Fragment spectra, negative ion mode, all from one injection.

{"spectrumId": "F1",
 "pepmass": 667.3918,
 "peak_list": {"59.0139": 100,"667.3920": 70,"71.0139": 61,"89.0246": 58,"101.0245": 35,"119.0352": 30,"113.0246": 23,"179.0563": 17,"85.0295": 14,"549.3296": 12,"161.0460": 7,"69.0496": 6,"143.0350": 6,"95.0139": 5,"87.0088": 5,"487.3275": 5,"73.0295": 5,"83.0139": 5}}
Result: Best ion formula, uncertain: C32H59O14-. Collision energy 27.5.
Peaks: 59.0139 C2H3O2-; 71.0139 C3H3O2-; 73.0295 C3H5O2-; 83.0139 C4H3O2-; 85.0295 C4H5O2-; 87.0088 C3H3O3-; 89.0246 C3H5O3-; 95.0139 C5H3O2-; 101.0245 C4H5O3-; 113.0246 C5H5O3-; 119.0352 C4H7O4-; 143.0350 C6H7O4-; 161.0460 C6H9O5-; 179.0563 C6H11O6-; 487.3275 C26H47O8-; 549.3296 C27H49O11-; 667.3920 C32H59O14- (precursor)

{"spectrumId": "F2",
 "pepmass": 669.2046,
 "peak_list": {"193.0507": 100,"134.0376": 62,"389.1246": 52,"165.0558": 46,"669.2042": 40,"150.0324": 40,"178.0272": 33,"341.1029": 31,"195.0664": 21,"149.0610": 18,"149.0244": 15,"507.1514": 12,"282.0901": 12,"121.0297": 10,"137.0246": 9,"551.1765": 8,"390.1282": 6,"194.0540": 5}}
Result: Likely formula C30H38O17 ([M-H]-, ion C30H37O17-). Collision energy 27.5.
Peaks: 121.0297 C7H5O2-; 134.0376 C8H6O2-•; 137.0246 C7H5O3-; 149.0244 C8H5O3-; 149.0610 C9H9O2-; 150.0324 C8H6O3-•; 165.0558 C9H9O3-; 178.0272 C9H6O4-•; 193.0507 C10H9O4-; 195.0664 C10H11O4-; 282.0901 C17H14O4-•; 341.1029 C19H17O6-; 389.1246 C20H21O8-; 507.1514 C24H27O12-; 669.2042 C30H37O17- (precursor)

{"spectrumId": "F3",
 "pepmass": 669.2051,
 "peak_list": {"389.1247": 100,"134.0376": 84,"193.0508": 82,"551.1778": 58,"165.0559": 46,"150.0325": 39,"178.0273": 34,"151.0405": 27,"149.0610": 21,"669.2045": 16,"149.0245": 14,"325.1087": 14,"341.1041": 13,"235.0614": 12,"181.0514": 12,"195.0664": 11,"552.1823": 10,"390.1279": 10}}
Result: Likely formula C30H38O17 ([M-H]-, ion C30H37O17-). Collision energy 27.5.
Peaks: 134.0376 C8H6O2-•; 149.0245 C8H5O3-; 149.0610 C9H9O2-; 150.0325 C8H6O3-•; 151.0405 C8H7O3-; 165.0559 C9H9O3-; 178.0273 C9H6O4-•; 181.0514 C9H9O4-; 193.0508 C10H9O4-; 195.0664 C10H11O4-; 235.0614 C12H11O5-; 325.1087 C19H17O5-; 341.1041 C19H17O6-; 389.1247 C20H21O8-; 551.1778 C26H31O13-; 669.2045 C30H37O17- (precursor)

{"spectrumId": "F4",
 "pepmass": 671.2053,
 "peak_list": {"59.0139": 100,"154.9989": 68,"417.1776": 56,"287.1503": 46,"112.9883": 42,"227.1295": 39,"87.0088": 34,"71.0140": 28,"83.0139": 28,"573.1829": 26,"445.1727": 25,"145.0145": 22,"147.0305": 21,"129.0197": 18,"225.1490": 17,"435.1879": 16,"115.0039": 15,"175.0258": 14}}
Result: Best ion formula, uncertain: C26H39O20-. Collision energy 27.5.
Peaks: 59.0139 C2H3O2-; 71.0140 C3H3O2-; 83.0139 C4H3O2-; 87.0088 C3H3O3-; 112.9883 C4HO4-; 115.0039 C4H3O4-; 129.0197 C5H5O4-; 145.0145 C5H5O5-; 147.0305 C5H7O5-; 175.0258 C6H7O6-; 227.1295 C12H19O4-; 287.1503 C14H23O6-; 417.1776 C19H29O10-; 435.1879 C19H31O11-; 445.1727 C20H29O11-; 573.1829 C25H33O15-

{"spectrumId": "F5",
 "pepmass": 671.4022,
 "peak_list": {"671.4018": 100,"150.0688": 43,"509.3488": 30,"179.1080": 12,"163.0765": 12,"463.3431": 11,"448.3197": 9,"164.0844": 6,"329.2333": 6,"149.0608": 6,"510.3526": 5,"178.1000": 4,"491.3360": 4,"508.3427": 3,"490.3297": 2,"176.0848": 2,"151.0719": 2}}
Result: Likely formula C35H60O12 ([M-H]-, ion C35H59O12-). Likely class: Prenol lipids. Collision energy 27.5.
Peaks: 149.0608 C9H9O2-; 150.0688 C9H10O2-•; 163.0765 C10H11O2-; 164.0844 C10H12O2-•; 179.1080 C11H15O2-; 329.2333 C18H33O5-; 448.3197 C27H44O5-•; 463.3431 C28H47O5-; 509.3488 C29H49O7-; 671.4018 C35H59O12- (precursor)

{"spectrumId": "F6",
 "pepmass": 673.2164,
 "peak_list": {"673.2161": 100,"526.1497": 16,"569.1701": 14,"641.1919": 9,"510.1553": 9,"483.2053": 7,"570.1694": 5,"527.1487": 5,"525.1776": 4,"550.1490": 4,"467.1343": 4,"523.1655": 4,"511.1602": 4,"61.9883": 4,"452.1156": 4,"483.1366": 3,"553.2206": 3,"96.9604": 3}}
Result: Precursor loses CH4O to 641.1919. Collision energy 27.5.

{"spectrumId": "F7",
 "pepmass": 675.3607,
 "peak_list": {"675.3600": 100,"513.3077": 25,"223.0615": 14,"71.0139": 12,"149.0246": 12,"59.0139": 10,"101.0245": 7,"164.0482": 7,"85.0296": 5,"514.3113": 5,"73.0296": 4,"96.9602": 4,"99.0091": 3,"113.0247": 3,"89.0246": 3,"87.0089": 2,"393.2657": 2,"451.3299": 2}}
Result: Best ion formula, uncertain: C33H55O14-. Collision energy 27.5.
Peaks: 59.0139 C2H3O2-; 71.0139 C3H3O2-; 73.0296 C3H5O2-; 85.0296 C4H5O2-; 87.0089 C3H3O3-; 89.0246 C3H5O3-; 99.0091 C4H3O3-; 101.0245 C4H5O3-; 113.0247 C5H5O3-; 149.0246 C8H5O3-; 164.0482 C9H8O3-•; 223.0615 C11H11O5-; 393.2657 C23H37O5-; 451.3299 C23H47O8-; 513.3077 C27H45O9-; 675.3600 C33H55O14- (precursor)

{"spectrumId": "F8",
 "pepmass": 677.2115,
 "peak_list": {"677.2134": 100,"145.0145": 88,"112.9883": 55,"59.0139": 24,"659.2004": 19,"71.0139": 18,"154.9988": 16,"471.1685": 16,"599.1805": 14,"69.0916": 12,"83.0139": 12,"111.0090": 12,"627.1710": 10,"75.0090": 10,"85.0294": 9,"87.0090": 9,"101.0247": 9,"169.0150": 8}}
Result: Low-mass fragments fit 145.0145 C5H5O5-, 111.0090 C5H3O3-, 101.0247 C4H5O3-, 87.0090 C3H3O3-, 85.0294 C4H5O2-, 83.0139 C4H3O2-, 75.0090 C2H3O3-, 71.0139 C3H3O2-, 59.0139 C2H3O2-. Collision energy 27.5.

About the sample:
Species named by the depositors: Platycodon grandiflorus
Acquired on: Q Exactive
Dataset: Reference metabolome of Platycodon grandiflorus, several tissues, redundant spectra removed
